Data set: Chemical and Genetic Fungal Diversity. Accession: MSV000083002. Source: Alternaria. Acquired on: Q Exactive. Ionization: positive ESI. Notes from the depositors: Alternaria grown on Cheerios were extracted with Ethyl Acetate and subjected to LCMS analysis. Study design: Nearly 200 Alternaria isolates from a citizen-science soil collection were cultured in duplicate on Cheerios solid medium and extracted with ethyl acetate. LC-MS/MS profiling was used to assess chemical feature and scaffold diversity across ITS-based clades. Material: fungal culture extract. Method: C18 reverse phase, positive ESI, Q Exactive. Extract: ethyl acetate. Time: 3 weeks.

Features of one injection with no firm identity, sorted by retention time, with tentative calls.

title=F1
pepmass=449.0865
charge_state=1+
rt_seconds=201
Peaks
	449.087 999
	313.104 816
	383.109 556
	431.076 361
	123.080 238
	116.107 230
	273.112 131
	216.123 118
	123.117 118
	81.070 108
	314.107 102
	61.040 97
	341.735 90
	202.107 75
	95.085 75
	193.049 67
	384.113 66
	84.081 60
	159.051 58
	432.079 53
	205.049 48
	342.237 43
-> Ion C19H22NaO9S+, likely [M+Na]+ of C19H22O9S; structure open. This ion alone may not settle the call.
Peaks: 81.070 = C6H9+; 95.085 = C7H11+; 123.080 = C8H11O+; 123.117 = C9H15+; 193.049 = C10H9O4+; 273.112 = C16H17O4+; 313.104 = C16H18NaO5+; 383.109 = C19H20NaO7+ loss of H2O2S; 431.076 = C19H20NaO8S+ loss of H2O; 449.087 = C19H22NaO9S+ (precursor)

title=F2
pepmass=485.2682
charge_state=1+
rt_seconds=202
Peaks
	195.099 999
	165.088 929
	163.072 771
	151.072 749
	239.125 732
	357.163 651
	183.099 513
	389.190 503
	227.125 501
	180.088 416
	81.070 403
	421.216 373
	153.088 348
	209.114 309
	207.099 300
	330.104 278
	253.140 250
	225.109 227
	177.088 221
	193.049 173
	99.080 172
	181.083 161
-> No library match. Formula: undetermined. Low-mass fragments fit 99.080 C6H11O+, 81.070 C6H9+.

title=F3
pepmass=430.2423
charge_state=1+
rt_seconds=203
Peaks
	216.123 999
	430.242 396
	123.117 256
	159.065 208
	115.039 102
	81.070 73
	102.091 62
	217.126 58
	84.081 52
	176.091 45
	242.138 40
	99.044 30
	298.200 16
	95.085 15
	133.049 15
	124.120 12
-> Likely COC(=O)CCC(=O)OCCN1C(C)(C)CC(OC(=O)CCC(=O)OC)CC1(C)C (C21H35NO8, [M+H]+).
Peaks: 81.070 = C6H9+; 84.081 = C5H10N+ tetrahydropyridinium (piperidine type); 102.091 = C5H12NO+; 115.039 = C5H7O3+ from *C(=O)CCC(=O)OC; 123.117 = C9H15+; 159.065 = C7H11O4+ from *CCOC(=O)CCC(=O)OC; 176.091 = C7H14NO4+; 216.123 = C10H18NO4+; 430.242 = C21H36NO8+ (precursor)
Structure candidates for C21H35NO8 [M+H]+, most likely first: COC(=O)CCC(=O)OCCN1C(C)(C)CC(OC(=O)CCC(=O)OC)CC1(C)C, p=78%; other, p=22%

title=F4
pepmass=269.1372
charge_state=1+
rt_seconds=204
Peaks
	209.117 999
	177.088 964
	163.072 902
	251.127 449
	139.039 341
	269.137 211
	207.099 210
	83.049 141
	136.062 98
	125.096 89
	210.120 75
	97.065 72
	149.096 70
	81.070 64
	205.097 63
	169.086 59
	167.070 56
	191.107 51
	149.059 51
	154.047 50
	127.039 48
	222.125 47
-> The ion is C14H21O5+. This scan alone may not settle the call.

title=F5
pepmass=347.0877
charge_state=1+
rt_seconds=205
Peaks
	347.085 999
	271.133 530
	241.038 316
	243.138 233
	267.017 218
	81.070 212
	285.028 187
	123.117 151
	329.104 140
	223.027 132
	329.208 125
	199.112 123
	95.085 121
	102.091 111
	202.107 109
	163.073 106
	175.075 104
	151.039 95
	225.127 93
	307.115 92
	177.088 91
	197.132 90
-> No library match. Formula: undetermined. Low-mass fragments fit 123.117 C9H15+, 102.091 C5H12NO+, 95.085 C7H11+, 81.070 C6H9+.

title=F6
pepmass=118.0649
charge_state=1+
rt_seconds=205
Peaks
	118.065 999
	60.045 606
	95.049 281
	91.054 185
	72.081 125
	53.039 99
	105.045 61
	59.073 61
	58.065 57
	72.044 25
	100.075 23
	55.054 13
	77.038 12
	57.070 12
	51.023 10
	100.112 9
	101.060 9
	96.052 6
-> Tentative composition C8H8N+.

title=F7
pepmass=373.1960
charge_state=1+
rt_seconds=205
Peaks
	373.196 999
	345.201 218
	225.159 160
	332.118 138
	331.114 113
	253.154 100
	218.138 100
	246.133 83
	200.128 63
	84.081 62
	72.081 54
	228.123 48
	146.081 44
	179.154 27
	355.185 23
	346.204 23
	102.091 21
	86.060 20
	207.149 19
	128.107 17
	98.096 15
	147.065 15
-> Ion C17H29N2O7+, likely [M+H]+ of C17H28N2O7; structure open.
Peaks: 72.081 = C4H10N+; 84.081 = C5H10N+; 86.060 = C4H8NO+; 98.096 = C6H12N+; 102.091 = C5H12NO+; 128.107 = C7H14NO+; 146.081 = C6H12NO3+; 147.065 = C6H11O4+; 179.154 = C11H19N2+; 200.128 = C10H18NO3+; 207.149 = C12H19N2O+; 218.138 = C10H20NO4+; 225.159 = C12H21N2O2+; 228.123 = C11H18NO4+; 246.133 = C11H20NO5+; 253.154 = C13H21N2O3+; 345.201 = C16H29N2O6+ loss of CO; 355.185 = C17H27N2O6+ loss of H2O; 373.196 = C17H29N2O7+ (precursor)

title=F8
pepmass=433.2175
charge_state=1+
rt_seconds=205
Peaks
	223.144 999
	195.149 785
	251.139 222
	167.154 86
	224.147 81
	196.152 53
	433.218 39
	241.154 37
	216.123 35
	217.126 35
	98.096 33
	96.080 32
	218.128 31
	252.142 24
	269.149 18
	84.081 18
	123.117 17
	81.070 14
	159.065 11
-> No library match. Candidate ion formulas, none certain: C20H37N2O4S2+, score 0.14. Low-mass fragments fit 167.154 C10H19N2+.

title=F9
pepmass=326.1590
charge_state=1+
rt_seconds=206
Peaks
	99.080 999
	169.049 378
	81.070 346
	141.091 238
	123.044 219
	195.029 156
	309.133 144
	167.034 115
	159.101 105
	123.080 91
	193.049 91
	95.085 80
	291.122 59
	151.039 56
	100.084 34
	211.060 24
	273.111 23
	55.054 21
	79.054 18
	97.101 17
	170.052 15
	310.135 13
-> [M+NH4]+ of C16H20O6; best candidate, uncertain: 11-Hydroxycurvularin, CC1CCCC(O)CC(=O)c2c(O)cc(O)cc2CC(=O)O1.
Peaks: 81.070 = C6H9+; 95.085 = C7H11+; 99.080 = C6H11O+; 123.044 = C7H7O2+; 123.080 = C8H11O+; 141.091 = C8H13O2+; 151.039 = C8H7O3+; 159.101 = C8H15O3+; 167.034 = C8H7O4+; 169.049 = C8H9O4+; 193.049 = C10H9O4+; 195.029 = C9H7O5+; 291.122 = C16H19O5+ loss of H2O + NH3; 309.133 = C16H21O6+ loss of NH3
Structure candidates for C16H20O6 [M+NH4]+, most likely first: 11-Hydroxycurvularin, CC1CCCC(O)CC(=O)c2c(O)cc(O)cc2CC(=O)O1, p=51%; Sumalactone A, CC(O)CC1CCCC(=O)c2c(O)cc(O)cc2CC(=O)O1, p=4%; Curvulone C, CC1CCCC(CC(=O)c2c(O)cc(O)cc2CC(=O)O)O1, p=3%; other, p=42%

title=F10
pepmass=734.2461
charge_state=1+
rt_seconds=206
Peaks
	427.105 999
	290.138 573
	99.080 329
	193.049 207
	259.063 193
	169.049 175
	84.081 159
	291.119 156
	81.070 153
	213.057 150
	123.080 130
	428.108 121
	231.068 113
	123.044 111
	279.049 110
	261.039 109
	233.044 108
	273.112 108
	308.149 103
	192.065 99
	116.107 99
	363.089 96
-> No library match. Candidate ion formulas, none certain: C35H44NO14S+, score 0.11. Low-mass fragments fit 169.049 C8H9O4+, 123.080 C8H11O+, 123.044 C7H7O2+, 116.107 C6H14NO+, 99.080 C6H11O+, 84.081 C5H10N+, 81.070 C6H9+. Often a marker: 84.081 (lysine or pipecolate immonium); isomers are possible.

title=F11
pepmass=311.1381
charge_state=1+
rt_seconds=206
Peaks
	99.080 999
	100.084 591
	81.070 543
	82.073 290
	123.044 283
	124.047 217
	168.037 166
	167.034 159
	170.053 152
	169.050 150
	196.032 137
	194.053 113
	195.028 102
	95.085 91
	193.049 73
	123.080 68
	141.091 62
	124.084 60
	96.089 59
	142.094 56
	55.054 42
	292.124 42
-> Ion C18H19N2O3+, likely [M+H]+ of C18H18N2O3; structure open.

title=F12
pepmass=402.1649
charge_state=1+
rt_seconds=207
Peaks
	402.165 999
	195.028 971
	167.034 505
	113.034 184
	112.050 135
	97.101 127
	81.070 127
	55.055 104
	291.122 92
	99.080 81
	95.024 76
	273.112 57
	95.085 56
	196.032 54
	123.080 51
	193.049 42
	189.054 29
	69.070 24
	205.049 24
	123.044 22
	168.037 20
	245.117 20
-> Tentative composition C20H24N3O6+. This ion alone may not settle the call.
Peaks: 55.055 = C4H7+; 81.070 = C6H9+; 95.024 = C4H3N2O+; 95.085 = C7H11+; 97.101 = C7H13+; 99.080 = C6H11O+; 112.050 = C4H6N3O+; 113.034 = C4H5N2O2+; 123.080 = C8H11O+; 167.034 = C8H7O4+; 193.049 = C10H9O4+; 195.028 = C9H7O5+; 273.112 = C16H17O4+; 291.122 = C16H19O5+; 402.165 = C20H24N3O6+ (precursor)

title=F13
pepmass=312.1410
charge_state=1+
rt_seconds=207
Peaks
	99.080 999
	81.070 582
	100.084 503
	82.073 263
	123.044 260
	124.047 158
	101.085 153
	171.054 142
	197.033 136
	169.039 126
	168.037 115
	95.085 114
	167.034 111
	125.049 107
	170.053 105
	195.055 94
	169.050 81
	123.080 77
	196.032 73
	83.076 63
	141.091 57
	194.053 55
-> Tentative composition C18H19N2O3+. The selected precursor is its M+1 isotope peak.

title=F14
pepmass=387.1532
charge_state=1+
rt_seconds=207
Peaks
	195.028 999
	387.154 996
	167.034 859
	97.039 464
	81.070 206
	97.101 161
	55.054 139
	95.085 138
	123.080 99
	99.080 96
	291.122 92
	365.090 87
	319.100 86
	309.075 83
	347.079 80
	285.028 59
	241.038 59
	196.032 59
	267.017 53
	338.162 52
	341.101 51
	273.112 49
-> Ion C20H23N2O6+, likely [M+H]+ of C20H22N2O6; structure open.
Peaks: 55.054 = C4H7+; 81.070 = C6H9+; 95.085 = C7H11+; 97.039 = C4H5N2O+; 97.101 = C7H13+; 99.080 = C6H11O+; 123.080 = C8H11O+; 167.034 = C8H7O4+; 195.028 = C9H7O5+; 273.112 = C16H17O4+; 291.122 = C16H19O5+ loss of C4H4N2O; 309.075 = C18H13O5+ loss of C2H10N2O; 341.101 = C19H17O6+ loss of CH6N2; 387.154 = C20H23N2O6+ (precursor)

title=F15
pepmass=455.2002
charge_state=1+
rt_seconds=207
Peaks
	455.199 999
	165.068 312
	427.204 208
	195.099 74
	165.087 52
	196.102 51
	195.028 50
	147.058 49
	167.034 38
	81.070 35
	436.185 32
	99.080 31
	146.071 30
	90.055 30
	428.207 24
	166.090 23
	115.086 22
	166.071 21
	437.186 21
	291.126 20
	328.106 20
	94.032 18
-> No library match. Formula: undetermined. Low-mass fragments fit 146.071 C8H8N3+, 115.086 C5H11N2O+, 99.080 C6H11O+, 90.055 C3H8NO2+, 81.070 C6H9+.

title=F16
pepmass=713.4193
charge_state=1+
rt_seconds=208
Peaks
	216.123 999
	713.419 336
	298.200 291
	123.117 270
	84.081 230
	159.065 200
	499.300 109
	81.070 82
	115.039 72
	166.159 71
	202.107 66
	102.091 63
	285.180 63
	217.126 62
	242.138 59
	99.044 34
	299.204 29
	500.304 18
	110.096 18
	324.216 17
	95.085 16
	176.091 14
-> Tentative composition C36H61N2O12+.
Peaks: 81.070 = C6H9+; 84.081 = C5H10N+; 102.091 = C5H12NO+; 115.039 = C5H7O3+; 123.117 = C9H15+; 159.065 = C7H11O4+; 166.159 = C11H20N+; 202.107 = C9H16NO4+; 216.123 = C10H18NO4+; 242.138 = C12H20NO4+; 285.180 = C14H25N2O4+; 298.200 = C16H28NO4+; 499.300 = C25H43N2O8+; 713.419 = C36H61N2O12+ (precursor)

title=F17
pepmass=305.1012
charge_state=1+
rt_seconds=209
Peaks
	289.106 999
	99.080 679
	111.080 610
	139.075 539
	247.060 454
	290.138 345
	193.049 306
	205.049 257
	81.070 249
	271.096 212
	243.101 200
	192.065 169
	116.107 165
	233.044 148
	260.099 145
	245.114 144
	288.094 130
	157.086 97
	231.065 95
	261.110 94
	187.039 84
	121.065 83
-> Tentative composition C16H17O6+.
Peaks: 81.070 = C6H9+; 99.080 = C6H11O+; 111.080 = C7H11O+; 121.065 = C8H9O+; 139.075 = C8H11O2+; 157.086 = C8H13O3+; 187.039 = C11H7O3+; 193.049 = C10H9O4+; 205.049 = C11H9O4+; 231.065 = C13H11O4+ loss of C3H6O2; 233.044 = C12H9O5+ loss of C4H8O; 243.101 = C15H15O3+ loss of CH2O3; 247.060 = C13H11O5+ loss of C3H6O

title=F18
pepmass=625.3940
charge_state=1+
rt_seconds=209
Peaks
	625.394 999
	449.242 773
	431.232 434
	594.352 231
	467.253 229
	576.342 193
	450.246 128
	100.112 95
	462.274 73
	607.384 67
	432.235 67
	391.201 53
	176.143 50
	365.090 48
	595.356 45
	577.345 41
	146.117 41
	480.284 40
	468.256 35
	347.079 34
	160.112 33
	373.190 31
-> Ion C35H53N4O6+, likely [M+H]+ of C35H52N4O6; structure open. Likely class: Carboxylic acids and derivatives.
Peaks: 100.112 = C6H14N+; 146.117 = C7H16NO2+; 160.112 = C11H14N+; 176.143 = C12H18N+; 391.201 = C24H27N2O3+; 449.242 = C27H33N2O4+; 462.274 = C28H36N3O3+; 467.253 = C27H35N2O5+; 480.284 = C28H38N3O4+; 576.342 = C34H46N3O5+ loss of CH7NO; 594.352 = C34H48N3O6+ loss of CH5N; 607.384 = C35H51N4O5+ loss of H2O; 625.394 = C35H53N4O6+ (precursor)
Structure candidates for C35H52N4O6 [M+H]+, most likely first: Citrinadin A, CNC12CN3C(C)CC(OC(=O)C(C(C)C)N(C)C)CC3CC1(O)C(C)(C)C1(C2)C(=O)Nc2c(C(=O)C3OC3(C)C)cccc21, p=43%; CCC(C)C(NC)C(=O)OC1CC(C)N2CC3(NC)CC4(C(=O)Nc5c(C(=O)C6OC6(C)C)cccc54)C(C)(C)C3(O)CC2C1 (in silico), p=3%; other, p=54%

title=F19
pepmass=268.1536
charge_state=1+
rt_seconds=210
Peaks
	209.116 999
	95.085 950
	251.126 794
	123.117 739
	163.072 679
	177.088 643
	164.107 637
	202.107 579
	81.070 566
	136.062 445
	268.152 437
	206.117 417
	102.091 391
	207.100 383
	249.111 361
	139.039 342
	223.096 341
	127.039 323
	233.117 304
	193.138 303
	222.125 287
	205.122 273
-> Tentative composition C14H22NO4+.
Peaks: 81.070 = C6H9+; 95.085 = C7H11+; 102.091 = C5H12NO+; 123.117 = C9H15+; 127.039 = C6H7O3+; 139.039 = C7H7O3+; 164.107 = C10H14NO+; 202.107 = C9H16NO4+ loss of C5H6; 205.122 = C13H17O2+ loss of CH5NO2; 206.117 = C12H16NO2+ loss of C2H6O2; 209.116 = C12H17O3+ loss of C2H5NO; 222.125 = C13H18O3+•; 223.096 = C12H15O4+ loss of C2H7N; 233.117 = C14H17O3+ loss of H2O + NH3; 268.152 = C14H22NO4+ (precursor)

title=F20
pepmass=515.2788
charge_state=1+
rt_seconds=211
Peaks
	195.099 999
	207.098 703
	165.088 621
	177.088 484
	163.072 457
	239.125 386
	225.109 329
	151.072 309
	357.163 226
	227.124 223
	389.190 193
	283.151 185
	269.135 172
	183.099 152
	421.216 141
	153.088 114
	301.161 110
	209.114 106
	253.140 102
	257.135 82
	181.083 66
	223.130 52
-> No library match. Formula: undetermined.

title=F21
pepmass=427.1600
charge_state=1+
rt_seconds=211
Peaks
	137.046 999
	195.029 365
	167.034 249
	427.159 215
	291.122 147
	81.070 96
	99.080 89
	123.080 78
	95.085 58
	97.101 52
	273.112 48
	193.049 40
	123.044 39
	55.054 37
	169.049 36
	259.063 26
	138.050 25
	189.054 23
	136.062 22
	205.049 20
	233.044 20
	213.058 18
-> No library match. Candidate ion formulas, none certain: C21H23N4O6+, score 0.61; C21H31O5S2+, score 0.12. The first would be C21H22N4O6 as [M+H]+. Under C21H23N4O6+: assigned ions: 291.122 C16H19O5+, 273.112 C16H17O4+, 195.029 C9H7O5+, 167.034 C8H7O4+, 137.046 C5H5N4O+, 123.080 C8H11O+, 99.080 C6H11O+, 97.101 C7H13+, 95.085 C7H11+, 81.070 C6H9+.

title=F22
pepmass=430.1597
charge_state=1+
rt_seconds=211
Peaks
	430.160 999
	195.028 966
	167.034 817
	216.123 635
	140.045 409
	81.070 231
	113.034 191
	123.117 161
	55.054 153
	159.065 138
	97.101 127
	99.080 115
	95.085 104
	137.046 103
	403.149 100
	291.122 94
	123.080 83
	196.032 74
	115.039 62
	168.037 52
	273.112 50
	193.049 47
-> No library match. Candidate ion formulas, none certain: C21H24N3O7+, score 0.80. The first would be C21H23N3O7 as [M+H]+. Under C21H24N3O7+: assigned ions: 403.149 C20H23N2O7+, 291.122 C16H19O5+, 273.112 C16H17O4+, 216.123 C10H18NO4+, 195.028 C9H7O5+, 193.049 C10H9O4+, 167.034 C8H7O4+, 159.065 C7H11O4+, 140.045 C5H6N3O2+, 123.117 C9H15+, 123.080 C8H11O+, 113.034 C4H5N2O2+, 99.080 C6H11O+, 97.101 C7H13+, 95.085 C7H11+, 81.070 C6H9+, 55.054 C4H7+. Mass differences fit HCN to 403.149.
